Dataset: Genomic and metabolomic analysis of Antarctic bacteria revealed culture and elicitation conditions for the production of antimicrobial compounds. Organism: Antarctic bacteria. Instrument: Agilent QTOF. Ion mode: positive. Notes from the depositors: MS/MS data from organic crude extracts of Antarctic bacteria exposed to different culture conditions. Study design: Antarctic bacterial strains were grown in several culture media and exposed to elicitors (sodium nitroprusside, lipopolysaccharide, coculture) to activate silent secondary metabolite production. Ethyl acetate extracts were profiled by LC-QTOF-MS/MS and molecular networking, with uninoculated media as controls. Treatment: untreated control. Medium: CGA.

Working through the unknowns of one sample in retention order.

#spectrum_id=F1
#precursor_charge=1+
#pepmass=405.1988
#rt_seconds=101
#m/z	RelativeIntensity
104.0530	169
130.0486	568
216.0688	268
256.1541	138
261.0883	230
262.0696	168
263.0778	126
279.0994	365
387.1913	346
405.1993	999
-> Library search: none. Candidate ion formulas, none certain: C21H29N2O6+ (score 0.35, explains 75%). Mass differences fit H2O to 387.1913.

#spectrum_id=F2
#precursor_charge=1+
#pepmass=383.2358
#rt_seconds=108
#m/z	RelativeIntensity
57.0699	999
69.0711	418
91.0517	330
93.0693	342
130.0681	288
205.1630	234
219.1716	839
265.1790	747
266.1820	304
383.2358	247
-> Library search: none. Formula: undetermined. Fragments with one fitting formula: 69.0711 C5H9+, 57.0699 C4H9+.

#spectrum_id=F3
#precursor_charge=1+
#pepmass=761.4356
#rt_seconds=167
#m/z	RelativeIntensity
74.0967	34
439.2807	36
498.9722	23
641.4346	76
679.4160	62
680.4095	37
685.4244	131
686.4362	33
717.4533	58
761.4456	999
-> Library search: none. Formula: undetermined. Fragments with one fitting formula: 74.0967 C4H12N+.

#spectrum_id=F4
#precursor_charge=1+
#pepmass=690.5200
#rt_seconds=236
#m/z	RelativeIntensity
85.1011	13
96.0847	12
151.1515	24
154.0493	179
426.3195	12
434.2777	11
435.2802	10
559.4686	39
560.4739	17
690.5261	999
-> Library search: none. Candidate ion formulas, none certain: C41H73NO5P+ (score 0.10, explains 74%). Fragments with one fitting formula: 85.1011 C6H13+.
